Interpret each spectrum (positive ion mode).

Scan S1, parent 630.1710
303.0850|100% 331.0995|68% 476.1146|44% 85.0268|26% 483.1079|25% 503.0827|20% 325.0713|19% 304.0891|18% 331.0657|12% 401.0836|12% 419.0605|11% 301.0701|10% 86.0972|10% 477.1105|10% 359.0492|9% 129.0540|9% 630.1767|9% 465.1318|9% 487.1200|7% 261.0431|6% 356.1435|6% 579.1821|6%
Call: By mass alone: 86.0972 C5H12N+. No confident formula. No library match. Elutes at 2.9 min.

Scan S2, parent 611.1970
303.0862|100%(C16H15O6+) 153.0184|17%(C7H5O4+) 304.0900|17% 177.0546|15%(C10H9O3+) 85.0285|14%(C4H5O2+) 301.0709|11%(C16H13O6+) 195.0278|7%(C9H7O5+) 263.0549|6%(C13H11O6+) 129.0545|4% 219.0291|3% 179.0349|3% 305.0908|2% 245.0455|2% 369.0982|2% 345.0971|2% 302.0750|2% 413.1232|1% 171.0292|1% 154.0213|1% 285.0760|1% 178.0570|1% 281.0660|1%
Call: [M+H]+ of C28H34O15; a weak lead is Hesperidin, COc1ccc(C2CC(=O)c3c(O)cc(OC4OC(COC5OC(C)C(O)C(O)C5O)C(O)C(O)C4O)cc3O2)cc1O or something close to it. Likely class: Flavonoids. Confidence 0.52. Elutes at 2.9 min.
Ranked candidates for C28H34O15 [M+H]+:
  Hesperidin, COc1ccc(C2CC(=O)c3c(O)cc(OC4OC(COC5OC(C)C(O)C(O)C5O)C(O)C(O)C4O)cc3O2)cc1O: 52%
  Neohesperidin, COc1ccc(C2CC(=O)c3c(O)cc(OC4OC(CO)C(O)C(O)C4OC4OC(C)C(O)C(O)C4O)cc3O2)cc1O: 15%
  other: 33%

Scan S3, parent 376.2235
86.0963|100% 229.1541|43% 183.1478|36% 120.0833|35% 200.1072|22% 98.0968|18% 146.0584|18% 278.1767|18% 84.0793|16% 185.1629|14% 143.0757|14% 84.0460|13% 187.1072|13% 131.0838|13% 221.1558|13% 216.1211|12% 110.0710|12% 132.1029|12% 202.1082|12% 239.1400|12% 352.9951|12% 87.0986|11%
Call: Ion formula probably C20H30N3O4+. Elutes at 2.7 min.

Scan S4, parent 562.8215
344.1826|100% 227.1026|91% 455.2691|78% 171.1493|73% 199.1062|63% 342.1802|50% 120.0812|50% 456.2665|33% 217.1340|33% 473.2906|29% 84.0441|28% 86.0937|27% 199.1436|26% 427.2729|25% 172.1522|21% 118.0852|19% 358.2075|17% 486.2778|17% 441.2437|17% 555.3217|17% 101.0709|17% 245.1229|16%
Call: By mass alone: 171.1493 C9H19N2O+, 120.0812 C8H10N+, 118.0852 C5H12NO2+, 101.0709 C4H9N2O+, 84.0441 C4H6NO+. Often a marker: 120.0812 (phenylalanine immonium), 84.0441 (glutamate or glutamine fragment); isomers are possible. No confident formula. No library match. Elutes at 3.1 min.

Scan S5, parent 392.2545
120.0812|100%(C8H10N+) 86.0964|83%(C5H12N+) 233.1683|30% 121.0837|27% 128.1050|14% 311.0287|13% 335.0962|13% 214.0513|12% 197.1130|12% 203.9794|12% 323.0597|12% 347.1482|12% 279.1407|11% 357.1581|11% 245.1866|10%(C12H25N2O3+) 299.0078|10% 309.2063|10%(C18H29O4+ loss of C3H5N3) 337.1143|10% 352.0399|10% 166.0869|10%(C9H12NO2+) 181.0996|10% 269.0442|10%
Call: Likely formula C21H33N3O4 ([M+H]+, ion C21H34N3O4+). Confidence 0.79. Elutes at 3.0 min.
Ranked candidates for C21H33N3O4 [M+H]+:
  Leu-Phe-Leu, CC(C)CC(N)C(=O)NC(Cc1ccccc1)C(=O)NC(CC(C)C)C(=O)O: 8%
  Leu-Phe-Ile, CCC(C)C(NC(=O)C(Cc1ccccc1)NC(=O)C(N)CC(C)C)C(=O)O: 7%
  Leu-Leu-Phe, CC(C)CC(N)C(=O)NC(CC(C)C)C(=O)NC(Cc1ccccc1)C(=O)O: 6%
  Ile-Phe-Leu, CCC(C)C(N)C(=O)NC(Cc1ccccc1)C(=O)NC(CC(C)C)C(=O)O: 5%
  Ile-Phe-Ile, CCC(C)C(N)C(=O)NC(Cc1ccccc1)C(=O)NC(C(=O)O)C(C)CC: 3%
  other: 71%

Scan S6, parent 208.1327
120.0810|100%(C8H10N+ loss of C4H8O2) 98.0596|44%(C5H8NO+) 114.0905|25%(C6H12NO+ loss of C6H6O) 183.1486|21% 154.0732|17% 103.0545|14%(C8H7+) 138.1304|8% 86.0982|7% 125.0388|6% 110.0610|5% 165.1394|5% 120.0401|4% 167.1460|4% 194.1158|4% 121.0847|4% 154.0029|4% 156.1369|4% 135.0870|4% 123.0573|4% 138.9645|4% 169.0063|4% 194.9891|4%
Call: Ion formula C12H18NO2+; adduct and structure open. A better scan would help confirm this. Confidence 0.98. Elutes at 2.7 min.

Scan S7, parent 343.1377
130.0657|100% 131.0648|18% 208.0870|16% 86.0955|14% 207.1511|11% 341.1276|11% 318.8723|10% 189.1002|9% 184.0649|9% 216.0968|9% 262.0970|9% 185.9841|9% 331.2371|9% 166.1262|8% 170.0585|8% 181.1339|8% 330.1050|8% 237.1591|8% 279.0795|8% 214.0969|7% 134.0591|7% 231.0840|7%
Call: By mass alone: 130.0657 C9H8N+, 86.0955 C5H12N+. Often a marker: 130.0657 (indole methylene); isomers are possible. No confident formula. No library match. Elutes at 3.0 min.

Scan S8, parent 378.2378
86.0969|100%(C5H12N+) 120.0788|50% 185.1653|16%(C10H21N2O+) 183.1477|15% 166.0858|14%(C9H12NO2+) 84.0812|13%(C5H10N+) 342.1823|8% 311.1430|7% 331.1444|7% 134.9549|7% 229.1541|7%(C11H21N2O3+) 195.0762|6%(C9H11N2O3+) 176.1087|6% 110.0694|6% 121.1059|6% 295.1420|6% 186.1686|6% 255.0802|6% 334.1788|6% 99.0917|6%(C5H11N2+) 159.0897|6% 162.0635|6%
Call: Likely formula C20H31N3O4 ([M+H]+, ion C20H32N3O4+). Confidence 0.81. Elutes at 2.7 min.
Ranked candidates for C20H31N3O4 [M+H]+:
  Leu-Val-Phe, CC(C)CC(N)C(=O)NC(C(=O)NC(Cc1ccccc1)C(=O)O)C(C)C: 22%
  Ile-Val-Phe, CCC(C)C(N)C(=O)NC(C(=O)NC(Cc1ccccc1)C(=O)O)C(C)C: 6%
  Val-Ile-Phe, CCC(C)C(NC(=O)C(N)C(C)C)C(=O)NC(Cc1ccccc1)C(=O)O: 5%
  Leu-Phe-Val, CC(C)CC(N)C(=O)NC(Cc1ccccc1)C(=O)NC(C(=O)O)C(C)C: 4%
  other: 63%

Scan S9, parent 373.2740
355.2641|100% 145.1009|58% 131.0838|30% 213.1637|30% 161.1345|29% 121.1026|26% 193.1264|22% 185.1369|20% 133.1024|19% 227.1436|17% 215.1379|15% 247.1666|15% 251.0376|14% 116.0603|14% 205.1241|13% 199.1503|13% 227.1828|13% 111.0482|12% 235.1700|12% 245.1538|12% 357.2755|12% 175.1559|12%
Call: Precursor loses H2O to 355.2641. By mass alone: 145.1009 C11H13+. No confident formula. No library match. Elutes at 4.0 min.

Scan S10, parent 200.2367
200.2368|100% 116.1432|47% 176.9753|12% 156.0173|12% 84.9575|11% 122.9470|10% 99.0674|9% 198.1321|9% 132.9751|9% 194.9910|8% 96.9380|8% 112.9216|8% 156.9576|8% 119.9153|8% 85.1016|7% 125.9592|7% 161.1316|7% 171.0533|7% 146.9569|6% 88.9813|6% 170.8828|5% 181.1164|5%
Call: Ion formula probably C13H30N+. Elutes at 3.8 min.

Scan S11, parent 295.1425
120.0800|100%(C8H10N+) 222.1222|13% 223.1340|12%(C16H17N+•) 91.0567|8% 135.0805|7%(C9H11O+) 130.0654|7%(C9H8N+) 214.9227|7% 221.1161|6% 157.0223|6% 113.0352|5%(C4H5N2O2+) 97.9370|5% 104.0585|5% 106.0631|5% 210.8977|5% 138.0609|5% 85.0403|5%(C3H5N2O+) 193.0997|5% 202.8938|5% 216.0614|5% 146.0551|4% 170.9073|4% 103.0534|4%
Call: Likely formula C18H18N2O2 ([M+H]+, ion C18H19N2O2+). A better scan would help confirm this. Confidence 0.73. Elutes at 3.5 min.

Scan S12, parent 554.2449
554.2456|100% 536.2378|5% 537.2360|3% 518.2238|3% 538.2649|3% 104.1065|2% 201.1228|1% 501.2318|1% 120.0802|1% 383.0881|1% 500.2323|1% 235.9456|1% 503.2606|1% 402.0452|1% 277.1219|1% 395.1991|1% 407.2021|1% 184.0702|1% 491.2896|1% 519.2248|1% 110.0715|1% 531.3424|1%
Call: Precursor loses 2 H2O to 518.2238. By mass alone: 120.0802 C8H10N+, 104.1065 C5H14NO+. Often a marker: 120.0802 (phenylalanine immonium), 104.1065 (choline); isomers are possible. No confident formula. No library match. Elutes at 4.0 min.

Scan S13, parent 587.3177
302.1708|100%(C13H24N3O5+) 157.1002|64%(C12H13+) 205.1181|62%(C8H17N2O4+) 129.1013|58%(C6H13N2O+) 86.0965|53%(C5H12N+) 185.0888|49% 187.0993|32%(C12H13NO+•) 186.1296|31% 258.1592|31%(C15H20N3O+) 136.0755|30%(C8H10NO+) 159.0912|29%(C10H11N2+) 84.0825|29% 184.1511|27% 231.1181|26% 226.1196|26% 169.1331|23%(C9H17N2O+) 183.1441|23% 229.1523|23% 155.0784|23% 195.1049|22%(C14H13N+•) 303.1740|21% 228.1322|21%(C8H16N6O2+•)
Call: Likely formula C29H42N6O7 ([M+H]+, ion C29H43N6O7+). Likely class: Polypeptides. A better scan would help confirm this. Confidence 0.83. Elutes at 2.7 min.

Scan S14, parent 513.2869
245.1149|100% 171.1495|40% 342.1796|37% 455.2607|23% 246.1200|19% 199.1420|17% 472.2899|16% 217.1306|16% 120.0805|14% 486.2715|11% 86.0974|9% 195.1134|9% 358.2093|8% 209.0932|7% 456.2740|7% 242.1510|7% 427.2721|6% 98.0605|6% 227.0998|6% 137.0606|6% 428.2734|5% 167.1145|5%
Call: By mass alone: 171.1495 C9H19N2O+, 120.0805 C8H10N+, 98.0605 C5H8NO+. No confident formula. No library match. Elutes at 2.9 min.

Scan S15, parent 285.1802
86.0959|100%(C5H12N+) 132.1013|37%(C6H14NO2+) 84.0449|35%(C4H6NO+) 209.1147|19% 83.0875|16% 115.0550|14%(C9H7+) 184.8968|13% 243.0528|12% 125.0951|12%(C8H13O+) 243.1330|12%(C11H19N2O4+ loss of C3H6) 133.1091|10% 285.1783|10%(C14H25N2O4+ (precursor)) 99.0779|10% 81.0702|10%(C6H9+) 260.9342|10% 156.0267|10% 150.9370|9% 226.0968|9% 235.9314|9% 84.9607|9% 114.9236|8% 103.0528|8%
Call: Likely formula C14H24N2O4 ([M+H]+, ion C14H25N2O4+). A better scan would help confirm this. Confidence 0.75. Elutes at 3.5 min.

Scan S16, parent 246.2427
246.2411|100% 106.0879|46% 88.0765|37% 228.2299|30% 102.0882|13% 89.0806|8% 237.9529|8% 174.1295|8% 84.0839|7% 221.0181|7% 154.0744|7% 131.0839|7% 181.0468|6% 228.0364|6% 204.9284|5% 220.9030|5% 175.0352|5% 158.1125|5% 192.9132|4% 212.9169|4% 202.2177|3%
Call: Ion formula C14H32NO2+; adduct and structure open. A better scan would help confirm this. Elutes at 3.6 min.

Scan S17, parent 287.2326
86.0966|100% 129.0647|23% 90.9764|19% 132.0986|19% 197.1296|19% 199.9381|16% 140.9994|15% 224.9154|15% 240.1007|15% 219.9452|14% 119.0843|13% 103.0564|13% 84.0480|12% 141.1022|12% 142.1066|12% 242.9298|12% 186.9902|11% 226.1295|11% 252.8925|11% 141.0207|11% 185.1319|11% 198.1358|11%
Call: Ion formula C15H31N2O3+; adduct and structure open. A better scan would help confirm this. Much of the strong signal is not assigned to this ion. Elutes at 3.2 min.

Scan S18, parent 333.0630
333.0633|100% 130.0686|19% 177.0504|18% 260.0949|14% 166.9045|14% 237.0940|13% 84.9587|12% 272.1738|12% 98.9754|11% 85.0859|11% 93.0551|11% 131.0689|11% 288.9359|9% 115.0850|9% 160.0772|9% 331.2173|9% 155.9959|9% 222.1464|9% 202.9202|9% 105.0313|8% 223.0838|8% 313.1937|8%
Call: Ion formula probably C12H14N4NaO4S+. Another ion of the same compound would help confirm this. Elutes at 3.4 min.

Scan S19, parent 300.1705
130.0651|100%(C9H8N+) 131.0694|20% 122.0993|11% 129.0992|9% 247.9523|9% 167.1085|9% 106.0640|8% 101.0726|8% 86.0944|8% 84.9614|8% 126.0915|8%(C7H12NO+) 285.0103|8% 224.1937|7% 118.0639|7% 142.9995|7% 214.9246|7% 224.9302|7% 192.0271|6% 126.1266|6%(C8H16N+) 192.1509|6% 276.9857|6% 161.0940|6%
Call: Likely formula C17H21N3O2 ([M+H]+, ion C17H22N3O2+). Confidence 0.83. Elutes at 3.1 min.

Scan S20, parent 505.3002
229.1542|100%(C11H21N2O3+) 86.0968|22%(C5H12N+) 230.1142|18%(C9H16N3O4+) 188.0733|15% 215.1386|12%(C10H19N2O3+) 102.0540|12%(C4H8NO2+) 231.1238|12% 136.0750|11%(C8H10NO+) 303.1400|11% 159.0927|11% 240.1307|10% 242.1533|10%(C16H20NO+) 211.1445|9%(C11H19N2O2+) 116.0700|9%(C5H10NO2+) 213.0876|8%(C9H13N2O4+) 263.1408|8% 437.2351|8% 120.0794|8% 258.1393|7% 173.1255|7% 288.2030|7% 369.9644|7%
Call: [M+H]+ of C26H40N4O6; a weak lead is CCC(C)C(NC(=O)C1CCCN1C(=O)C(NC(=O)C(N)Cc1ccc(O)cc1)C(C)CC)C(=O)O or something close to it. A better scan would help confirm this. Confidence 0.51. Elutes at 2.7 min.
Ranked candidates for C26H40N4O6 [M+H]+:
  CCC(C)C(NC(=O)C1CCCN1C(=O)C(NC(=O)C(N)Cc1ccc(O)cc1)C(C)CC)C(=O)O: 31%
  CCC(C)C(NC(=O)C1CCCN1C(=O)C(CC(C)C)NC(=O)C(N)Cc1ccc(O)cc1)C(=O)O (in silico): 3%
  other: 66%

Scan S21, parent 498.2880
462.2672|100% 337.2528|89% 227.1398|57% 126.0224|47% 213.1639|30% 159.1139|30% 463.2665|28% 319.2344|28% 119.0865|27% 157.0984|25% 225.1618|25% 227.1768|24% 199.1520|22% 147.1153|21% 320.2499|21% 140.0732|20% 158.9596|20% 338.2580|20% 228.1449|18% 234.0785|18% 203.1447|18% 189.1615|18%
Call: Ion formula C26H44NO6S+; adduct and structure open. Elutes at 4.0 min.

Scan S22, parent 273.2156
118.0860|100%(C5H12NO2+) 86.0959|26%(C5H12N+) 271.3195|25% 112.1129|24%(C7H14N+) 161.1039|17% 141.1075|14% 208.9079|12% 211.0411|12% 107.0826|11% 176.1221|11% 187.0720|11% 125.0237|11%(C6H5O3+) 158.0627|11% 144.0824|10% 242.1316|10% 161.1375|9% 178.8856|9% 211.1083|9% 221.0710|9% 144.8953|9% 173.0307|9% 256.1271|9%
Call: Likely formula C14H28N2O3 ([M+H]+, ion C14H29N2O3+). A better scan would help confirm this. Confidence 0.73. Elutes at 3.0 min.

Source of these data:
Sample origin: Pseudopropionibacterium propionicum
Acquired on: maXis
This injection: strain: Propionibacterium propionicum F0230; material: bacterial culture; medium: fecal culture medium with bile salts; extract: methanol; method: polar C18 reverse phase, positive ESI, maXis Q-ToF; time: 72 h anaerobic incubation
Project: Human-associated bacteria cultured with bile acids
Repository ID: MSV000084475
